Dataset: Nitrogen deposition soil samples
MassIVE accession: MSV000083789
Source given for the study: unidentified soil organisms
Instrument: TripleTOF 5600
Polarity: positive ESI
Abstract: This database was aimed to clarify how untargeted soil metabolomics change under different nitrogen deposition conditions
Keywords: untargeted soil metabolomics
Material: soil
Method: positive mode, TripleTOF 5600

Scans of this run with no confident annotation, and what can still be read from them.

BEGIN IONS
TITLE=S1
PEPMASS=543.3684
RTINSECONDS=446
497.1132 11
437.3437 10 C30H45O2+
437.3067 100 C29H41O3+
419.2932 22
391.3027 57
391.2877 14 C24H39O4+
375.3102 28 C21H43O5+
373.2812 30
351.2660 13 C25H35O+
277.1521 16
253.1870 11
239.1855 7
215.1736 14
199.1100 10 C14H15O+
197.1269 13
189.1651 10 C14H21+
177.1663 6
177.1193 6
175.1478 24 C13H19+
171.1157 14 C13H15+
163.1555 12
145.1031 4
107.0875 24
85.0676 4
67.0549 6 C5H7+
END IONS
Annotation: Ion formula probably C33H51O6+. This scan alone may not settle the call. Confidence 0.82.

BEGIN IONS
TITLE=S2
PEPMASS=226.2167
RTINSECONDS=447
226.2139 30
209.1917 22 C14H25O+ loss of NH3
191.1761 56
153.1283 25 C10H17O+ loss of C4H11N
135.1156 44
121.1011 33 C9H13+
111.1189 32
109.1003 11 C8H13+
107.0819 16
97.0980 30
97.0632 22
95.0863 34 C7H11+
93.0698 68 C7H9+
86.0597 26 C4H8NO+
83.0850 32 C6H11+
83.0533 14
81.0720 57
79.0595 27
77.0387 22 C6H5+
72.0808 17 C4H10N+
71.0878 13
69.0712 100 C5H9+
67.0568 70
57.0676 30
55.0556 91 C4H7+
44.0138 23 CH2NO+
43.0598 23
41.0425 68
END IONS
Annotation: Ion C14H28NO+, likely [M+H]+ of C14H27NO; structure open. This scan alone may not settle the call. Confidence 0.81.

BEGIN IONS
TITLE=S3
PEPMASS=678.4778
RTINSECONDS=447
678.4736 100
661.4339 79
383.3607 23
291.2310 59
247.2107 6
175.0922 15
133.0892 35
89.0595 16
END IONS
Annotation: Ion formula probably C35H68NO11+.

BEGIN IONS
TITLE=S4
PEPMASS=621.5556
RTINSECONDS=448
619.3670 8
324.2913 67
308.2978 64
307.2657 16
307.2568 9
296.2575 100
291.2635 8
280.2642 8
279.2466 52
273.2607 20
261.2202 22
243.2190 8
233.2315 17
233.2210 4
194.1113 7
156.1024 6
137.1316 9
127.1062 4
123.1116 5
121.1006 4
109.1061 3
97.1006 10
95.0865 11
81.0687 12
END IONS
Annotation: Fragments with one fitting formula: 97.1006 C7H13+, 95.0865 C7H11+. Formula: undetermined. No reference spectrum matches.

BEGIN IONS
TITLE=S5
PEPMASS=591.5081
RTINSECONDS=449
374.1839 9
320.2597 8 C20H34NO2+
320.2319 8
296.2584 100 C18H34NO2+
279.2510 23
279.2332 19 C18H31O2+
278.2486 4
251.1830 7
243.2109 7 C18H27+
233.2270 14 C17H29+
233.2109 4
201.1673 7
159.1192 12
133.0975 13 C5H13N2O2+
107.0817 14 C3H11N2O2+
93.0697 7 C7H9+
83.0839 6
83.0514 4
80.0515 8
END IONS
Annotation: Ion formula probably C36H67N2O4+. Confidence 0.63.

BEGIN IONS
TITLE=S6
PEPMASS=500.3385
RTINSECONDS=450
500.3404 29 C30H46NO5+ (precursor)
483.3599 11
483.3080 31 C30H43O5+ loss of NH3
465.3030 100 C30H41O4+ loss of H2O + NH3
447.3505 35
447.2903 48 C30H39O3+ loss of 2 H2O + NH3
437.3088 36 C29H41O3+ loss of CH5NO2
419.2932 29 C29H39O2+ loss of CH7NO3
419.2777 18 C25H39O5+ loss of C5H7N
409.3206 21
408.3011 10
391.3153 23
391.2893 4
373.2878 15 C28H37+
221.1296 4
219.1054 8
201.1694 4
177.1631 8 C13H21+
173.1359 8
163.1087 3
159.1216 3
135.1102 4
119.0803 4
107.0835 4
95.0856 6 C7H11+
89.0627 4
END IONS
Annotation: Ion formula probably C30H46NO5+. Confidence 0.63.

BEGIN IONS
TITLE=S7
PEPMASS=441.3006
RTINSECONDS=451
441.2962 100 C28H41O4+ (precursor)
423.2897 96 C28H39O3+ loss of H2O
405.2779 16 C28H37O2+ loss of 2 H2O
405.2655 12
395.3027 6
357.1923 18
339.1922 23
335.1884 8
321.1805 9
297.1906 11
279.1671 6
257.1117 6
253.1617 13
251.1750 7
239.1419 9 C17H19O+
225.1574 10
191.1053 10 C12H15O2+
183.1181 6 C14H15+
173.0983 7
147.0807 8 C10H11O+
123.1151 11
121.1010 6 C9H13+
121.0636 12 C8H9O+
107.0847 9 C8H11+
95.0874 11
93.0708 7 C7H9+
81.0700 13 C6H9+
69.0701 7 C5H9+
END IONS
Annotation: Ion formula probably C28H41O4+. Confidence 0.60.

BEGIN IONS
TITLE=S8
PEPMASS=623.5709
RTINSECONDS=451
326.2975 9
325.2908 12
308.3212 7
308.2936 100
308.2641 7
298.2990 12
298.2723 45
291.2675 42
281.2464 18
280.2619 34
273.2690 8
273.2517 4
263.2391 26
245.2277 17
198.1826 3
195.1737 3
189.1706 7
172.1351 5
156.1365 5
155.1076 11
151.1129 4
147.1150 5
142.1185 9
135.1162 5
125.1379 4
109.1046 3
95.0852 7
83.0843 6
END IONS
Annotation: Tentative formulas, best first: C38H75N2O4+, score 0.70. Under C38H75N2O4+: main product ions: 325.2908 C24H37+, 308.2936 C20H38NO+, 298.2723 C18H36NO2+, 291.2675 C20H35O+, 281.2464 C18H33O2+, 280.2619 C18H34NO+, 273.2517 C15H33N2O2+, 263.2391 C18H31O+, 245.2277 C18H29+, 155.1076 C9H15O2+, 135.1162 C10H15+, 95.0852 C7H11+, 83.0843 C6H11+. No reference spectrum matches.

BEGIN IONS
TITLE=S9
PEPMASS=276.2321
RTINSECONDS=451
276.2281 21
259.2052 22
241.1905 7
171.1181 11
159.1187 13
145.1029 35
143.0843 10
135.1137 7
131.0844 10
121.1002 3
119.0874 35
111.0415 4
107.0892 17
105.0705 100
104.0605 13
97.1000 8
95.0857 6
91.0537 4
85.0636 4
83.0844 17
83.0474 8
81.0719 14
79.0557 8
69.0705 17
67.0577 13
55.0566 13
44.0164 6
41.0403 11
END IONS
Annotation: Composition C18H30NO+; not identified further. This scan alone may not settle the call.

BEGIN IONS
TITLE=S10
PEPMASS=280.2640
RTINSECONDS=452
263.2358 28 C18H31O+ loss of NH3
245.2262 39 C18H29+ loss of H2O + NH3
175.1505 18
161.1294 18
150.0254 19
149.0215 33
147.1165 16 C11H15+
137.0913 14
135.1150 13
133.0996 23
123.1147 18
123.0803 13 C8H11O+
121.0995 14
119.0853 24 C9H11+
109.1003 53 C8H13+
107.0848 20 C8H11+
105.0689 32 C8H9+
97.0993 23
95.0845 96 C7H11+
93.0693 30 C7H9+
91.0538 49 C7H7+
83.0854 41 C6H11+
81.0701 100 C6H9+
79.0546 34 C6H7+
69.0714 53
67.0550 78 C5H7+
55.0558 52
41.0413 14
END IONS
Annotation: Composition C18H34NO+; not identified further. Likely class: Fatty Acyls. Confidence 1.00.

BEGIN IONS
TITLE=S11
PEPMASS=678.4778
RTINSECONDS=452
678.4752 100 C35H68NO11+ (precursor)
662.4431 1 C34H64NO11+ loss of CH4
661.4493 27 C35H65O11+ loss of NH3
661.4297 9
661.3785 1
660.4851 2
617.4377 1
535.3101 4 C26H47O11+
353.2170 1 C16H33O8+
335.2568 2 C21H35O3+
320.2513 6
291.2324 11 C19H31O2+
273.2168 1
261.1562 3
247.2090 3
233.1642 2
221.1355 2
219.1302 2
177.1087 4
163.1148 1
133.0851 8 C6H13O3+
131.0703 1 C6H11O3+
127.1446 2
121.0621 1
89.0602 6 C4H9O2+
85.1007 2 C6H13+
71.0870 2 C5H11+
45.0344 2 C2H5O+
END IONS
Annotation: Ion C35H68NO11+, likely [M+NH4]+ of C35H64O11; structure open. Likely class: Phenol ethers. Confidence 0.75.
Ranked candidates for C35H64O11 [M+NH4]+: CCCCCCCCCc1ccc(OCCOCCOCCOCCOCCOCCOCCOCCOCCOCCO)cc1 0.38 | CCCCCCCCCc1ccccc1OCCOCCOCCOCCOCCOCCOCCOCCOCCOCCO 0.07 | CC(C)CCCCCCc1ccc(OCCOCCOCCOCCOCCOCCOCCOCCOCCOCCO)cc1 0.07 | something else 0.48

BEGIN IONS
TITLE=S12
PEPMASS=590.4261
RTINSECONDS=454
590.4297 100 C31H60NO9+ (precursor)
573.3958 67 C31H57O9+ loss of NH3
573.2892 45
573.2696 11
373.1862 16
320.2709 3
291.2329 46 C19H31O2+
209.1182 7 C12H17O3+
177.1034 2
175.1016 6
173.0744 8
155.0676 6
133.0828 17
121.0651 7 C8H9O+
109.0930 3
89.0599 20
85.0999 2
71.0890 12
45.0387 3
END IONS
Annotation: Ion C31H60NO9+, likely [M+NH4]+ of C31H56O9; structure open. This scan alone may not settle the call. Confidence 0.73.
Ranked candidates for C31H56O9 [M+NH4]+: CCCCCCC(C)(C)c1ccc(OCCOCCOCCOCCOCCOCCOCCOCCO)cc1 0.13 | CCCCCCCCCc1ccc(OCCOCCOCCOCCOCCOCCOCCOCCO)cc1 0.13 | something else 0.74

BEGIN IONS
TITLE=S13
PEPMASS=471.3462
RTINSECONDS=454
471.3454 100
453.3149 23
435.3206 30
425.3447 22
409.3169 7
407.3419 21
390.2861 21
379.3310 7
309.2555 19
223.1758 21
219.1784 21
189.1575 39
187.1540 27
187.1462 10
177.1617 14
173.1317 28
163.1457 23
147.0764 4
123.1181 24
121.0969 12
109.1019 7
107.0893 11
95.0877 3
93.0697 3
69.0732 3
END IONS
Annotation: Ion formula probably C30H47O4+. Another ion of the same compound would help confirm this. Much of the strong signal is not assigned to this ion.

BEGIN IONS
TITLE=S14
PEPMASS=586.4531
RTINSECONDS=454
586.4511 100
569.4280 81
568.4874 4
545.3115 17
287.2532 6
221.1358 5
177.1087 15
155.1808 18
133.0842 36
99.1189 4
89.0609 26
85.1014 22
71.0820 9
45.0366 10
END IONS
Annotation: Losses from the precursor: NH3 to 569.4280. Fragments with one fitting formula: 155.1808 C11H23+, 89.0609 C4H9O2+, 85.1014 C6H13+. Formula: undetermined. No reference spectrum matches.

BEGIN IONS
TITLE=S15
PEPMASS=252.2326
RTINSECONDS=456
235.2030 43
217.1901 29
207.1599 12
147.1173 18
133.1018 24 C10H13+
123.1165 17 C9H15+
119.0821 11
109.1025 27 C8H13+
107.0831 20
105.0675 38
101.0568 10
99.0780 12
97.1004 10 C7H13+
97.0643 17 C6H9O+
95.0846 88 C7H11+
95.0470 12
93.0679 33
91.0541 29 C7H7+
84.0804 11 C5H10N+
83.0834 24
81.0701 100 C6H9+
79.0537 24 C6H7+
73.0285 30
69.0709 45 C5H9+
67.0551 65 C5H7+
55.0561 29
45.0354 14
41.0404 18
END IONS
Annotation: Tentatively the lipid FA 16:2 amide (C16H29NO, [M+H]+). Confidence 0.52.
